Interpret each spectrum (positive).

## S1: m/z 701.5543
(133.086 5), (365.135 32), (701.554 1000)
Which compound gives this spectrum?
Ion formula probably C38H78NaO9+. Another ion of the same compound would help confirm this. Retention time: 635 s.

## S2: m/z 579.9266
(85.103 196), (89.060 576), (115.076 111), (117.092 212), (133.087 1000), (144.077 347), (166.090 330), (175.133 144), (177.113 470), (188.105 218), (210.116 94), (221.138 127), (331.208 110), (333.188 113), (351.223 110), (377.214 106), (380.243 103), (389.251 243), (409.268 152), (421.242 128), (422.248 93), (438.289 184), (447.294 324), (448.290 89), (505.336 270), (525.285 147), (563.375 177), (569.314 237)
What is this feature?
By mass alone: 89.060 C4H9O2+, 85.103 C6H13+. Retention time: 621 s.

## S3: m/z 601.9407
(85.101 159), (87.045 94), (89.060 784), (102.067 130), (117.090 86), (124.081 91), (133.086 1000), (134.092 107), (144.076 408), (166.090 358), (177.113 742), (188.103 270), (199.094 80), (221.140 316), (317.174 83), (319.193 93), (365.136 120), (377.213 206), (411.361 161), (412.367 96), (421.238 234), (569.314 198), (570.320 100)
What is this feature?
By mass alone: 89.060 C4H9O2+, 87.045 C4H7O2+, 85.101 C6H13+. Retention time: 620 s.

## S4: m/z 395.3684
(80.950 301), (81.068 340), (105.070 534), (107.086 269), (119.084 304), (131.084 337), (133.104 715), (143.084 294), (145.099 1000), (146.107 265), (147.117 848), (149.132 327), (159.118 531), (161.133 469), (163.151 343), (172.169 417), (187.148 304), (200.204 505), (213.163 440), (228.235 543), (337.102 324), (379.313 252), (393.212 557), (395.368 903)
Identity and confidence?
The ion is C29H47+. A better scan would help confirm this. Retention time: 619 s.

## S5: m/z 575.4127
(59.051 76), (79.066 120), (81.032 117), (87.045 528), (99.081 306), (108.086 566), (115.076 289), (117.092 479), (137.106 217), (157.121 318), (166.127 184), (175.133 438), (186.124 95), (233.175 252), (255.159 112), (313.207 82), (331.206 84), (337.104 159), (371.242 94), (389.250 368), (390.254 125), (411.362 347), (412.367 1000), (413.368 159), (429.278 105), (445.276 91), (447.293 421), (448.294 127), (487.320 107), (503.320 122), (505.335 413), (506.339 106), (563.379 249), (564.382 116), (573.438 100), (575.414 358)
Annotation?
By mass alone: 87.045 C4H7O2+, 59.051 C3H7O+. Retention time: 618 s.

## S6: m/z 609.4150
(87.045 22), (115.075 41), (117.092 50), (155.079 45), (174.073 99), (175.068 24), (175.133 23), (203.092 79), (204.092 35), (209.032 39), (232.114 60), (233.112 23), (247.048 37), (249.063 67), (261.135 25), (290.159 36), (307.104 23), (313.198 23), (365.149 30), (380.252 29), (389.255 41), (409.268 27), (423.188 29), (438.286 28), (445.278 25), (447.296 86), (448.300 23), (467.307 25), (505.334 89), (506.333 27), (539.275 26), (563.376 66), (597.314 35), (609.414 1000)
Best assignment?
Neutral losses: C2H6O to 563.376. By mass alone: 87.045 C4H7O2+. Retention time: 627 s.

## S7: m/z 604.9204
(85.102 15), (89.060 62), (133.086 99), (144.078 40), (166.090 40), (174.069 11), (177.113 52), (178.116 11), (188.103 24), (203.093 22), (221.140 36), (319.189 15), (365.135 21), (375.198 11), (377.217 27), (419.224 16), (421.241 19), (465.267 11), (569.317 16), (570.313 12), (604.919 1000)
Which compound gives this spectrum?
By mass alone: 89.060 C4H9O2+, 85.102 C6H13+. Retention time: 620 s.

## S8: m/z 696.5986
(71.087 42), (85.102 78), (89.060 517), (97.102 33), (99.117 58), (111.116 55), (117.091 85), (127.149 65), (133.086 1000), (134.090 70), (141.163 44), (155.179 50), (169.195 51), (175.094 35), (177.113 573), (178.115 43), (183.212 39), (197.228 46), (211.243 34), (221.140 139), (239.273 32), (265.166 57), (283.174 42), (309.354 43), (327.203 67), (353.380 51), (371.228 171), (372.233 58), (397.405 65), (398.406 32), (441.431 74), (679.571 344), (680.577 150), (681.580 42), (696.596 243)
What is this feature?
Ion C38H82NO9+, likely [M+NH4]+ of C38H78O9; structure open. Class: Organooxygen compounds. Estimated probability 0.89. Retention time: 633 s.
Possible structures for C38H78O9 [M+NH4]+ (probability): CCCCCCCCCCCCCCCCCCCCCCOCCOCCOCCOCCOCCOCCOCCOCCO (in silico): 17% | other: 83%
Assigned peaks: 71.087 = C5H11+ | 85.102 = C6H13+ | 99.117 = C7H15+ | 111.116 = C8H15+ | 117.091 = C6H13O2+ | 127.149 = C9H19+ | 141.163 = C10H21+ | 155.179 = C11H23+ | 169.195 = C12H25+ | 197.228 = C14H29+ | 265.166 = C12H25O6+ | 283.174 = C12H27O7+ | 309.354 = C22H45+ | 327.203 = C14H31O8+ | 353.380 = C24H49O+ | 371.228 = C16H35O9+ | 679.571 = C38H79O9+ (loss of NH3) | 696.596 = C38H82NO9+ (precursor)

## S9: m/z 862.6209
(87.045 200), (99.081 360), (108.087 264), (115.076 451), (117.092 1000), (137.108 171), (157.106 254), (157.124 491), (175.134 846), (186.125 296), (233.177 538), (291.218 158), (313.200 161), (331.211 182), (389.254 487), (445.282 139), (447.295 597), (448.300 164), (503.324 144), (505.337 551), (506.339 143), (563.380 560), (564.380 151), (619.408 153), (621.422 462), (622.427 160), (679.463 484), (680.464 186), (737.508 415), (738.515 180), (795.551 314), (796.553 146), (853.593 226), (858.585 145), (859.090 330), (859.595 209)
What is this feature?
By mass alone: 137.108 C8H13N2+, 87.045 C4H7O2+. Retention time: 617 s.

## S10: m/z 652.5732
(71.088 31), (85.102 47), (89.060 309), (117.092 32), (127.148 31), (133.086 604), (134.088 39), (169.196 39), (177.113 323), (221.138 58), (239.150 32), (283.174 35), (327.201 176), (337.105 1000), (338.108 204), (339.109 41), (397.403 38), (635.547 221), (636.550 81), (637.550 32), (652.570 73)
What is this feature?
Ion C36H78NO8+, likely [M+NH4]+ of C36H74O8; structure open. Class: Organooxygen compounds. Estimated probability 0.98. Retention time: 635 s.
Possible structures for C36H74O8 [M+NH4]+ (probability): CCCCCCCCCCCCCCCCCCCCCCOCCOCCOCCOCCOCCOCCOCCO (in silico): 11% | other: 89%
Assigned peaks: 85.102 = C6H13+ | 327.201 = C14H31O8+ | 635.547 = C36H75O8+ (loss of NH3) | 652.570 = C36H78NO8+ (precursor)

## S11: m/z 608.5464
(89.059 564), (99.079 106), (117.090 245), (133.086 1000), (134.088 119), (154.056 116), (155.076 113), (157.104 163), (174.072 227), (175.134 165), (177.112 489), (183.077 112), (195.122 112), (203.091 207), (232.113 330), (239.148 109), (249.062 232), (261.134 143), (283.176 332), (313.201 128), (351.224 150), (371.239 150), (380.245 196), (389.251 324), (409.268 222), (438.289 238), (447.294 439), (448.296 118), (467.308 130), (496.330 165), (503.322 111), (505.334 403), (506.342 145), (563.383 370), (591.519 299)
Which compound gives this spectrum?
Ion formula probably C34H74NO7+. Retention time: 637 s.

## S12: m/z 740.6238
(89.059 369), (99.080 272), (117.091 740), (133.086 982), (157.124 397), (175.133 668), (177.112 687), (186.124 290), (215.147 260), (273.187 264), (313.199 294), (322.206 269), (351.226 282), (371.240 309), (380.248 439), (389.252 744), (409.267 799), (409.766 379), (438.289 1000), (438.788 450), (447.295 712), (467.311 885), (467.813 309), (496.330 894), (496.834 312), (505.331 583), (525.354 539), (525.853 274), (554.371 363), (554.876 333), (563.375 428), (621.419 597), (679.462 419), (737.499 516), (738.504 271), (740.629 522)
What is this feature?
The ion is C40H86NO10+. A better scan would help confirm this. Much of the strong signal is not assigned to this ion. Retention time: 634 s.

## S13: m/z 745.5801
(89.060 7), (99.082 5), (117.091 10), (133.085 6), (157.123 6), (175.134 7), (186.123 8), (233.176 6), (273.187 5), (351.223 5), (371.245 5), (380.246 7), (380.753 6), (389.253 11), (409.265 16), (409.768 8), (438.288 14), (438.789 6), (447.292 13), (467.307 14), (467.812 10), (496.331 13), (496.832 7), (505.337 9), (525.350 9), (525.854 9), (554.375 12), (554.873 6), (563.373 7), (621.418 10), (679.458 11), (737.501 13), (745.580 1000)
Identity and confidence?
The ion is C40H82NaO10+. Another ion of the same compound would help confirm this. Retention time: 631 s.

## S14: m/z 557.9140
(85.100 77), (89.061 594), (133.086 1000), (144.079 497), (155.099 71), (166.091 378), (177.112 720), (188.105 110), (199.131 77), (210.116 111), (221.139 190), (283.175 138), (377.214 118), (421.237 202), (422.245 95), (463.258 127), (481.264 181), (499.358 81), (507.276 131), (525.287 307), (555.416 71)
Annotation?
By mass alone: 89.061 C4H9O2+, 85.100 C6H13+. Retention time: 623 s.

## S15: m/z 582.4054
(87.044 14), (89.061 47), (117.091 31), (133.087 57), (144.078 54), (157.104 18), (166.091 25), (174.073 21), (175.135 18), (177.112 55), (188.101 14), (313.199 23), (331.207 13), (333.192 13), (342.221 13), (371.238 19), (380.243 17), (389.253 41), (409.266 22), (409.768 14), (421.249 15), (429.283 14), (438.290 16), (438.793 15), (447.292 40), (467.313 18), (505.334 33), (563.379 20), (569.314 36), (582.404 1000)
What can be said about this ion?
By mass alone: 89.061 C4H9O2+, 87.044 C4H7O2+. Retention time: 620 s.

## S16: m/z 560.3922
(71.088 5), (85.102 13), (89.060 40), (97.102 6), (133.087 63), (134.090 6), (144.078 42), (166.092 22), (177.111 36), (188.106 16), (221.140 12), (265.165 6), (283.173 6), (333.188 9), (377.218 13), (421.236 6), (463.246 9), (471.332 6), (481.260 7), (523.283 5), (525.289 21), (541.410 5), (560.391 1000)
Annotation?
By mass alone: 97.102 C7H13+, 89.060 C4H9O2+, 85.102 C6H13+. Retention time: 622 s.

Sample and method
Organism: Homo sapiens
Mass spectrometer: maXis
Preparation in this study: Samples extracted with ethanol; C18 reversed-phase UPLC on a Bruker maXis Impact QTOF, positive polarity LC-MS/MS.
Clinical group: healthy late preterm infant
Material: oral cavity swab
Method: C18 RP-UPLC maXis Impact positive mode
Keywords: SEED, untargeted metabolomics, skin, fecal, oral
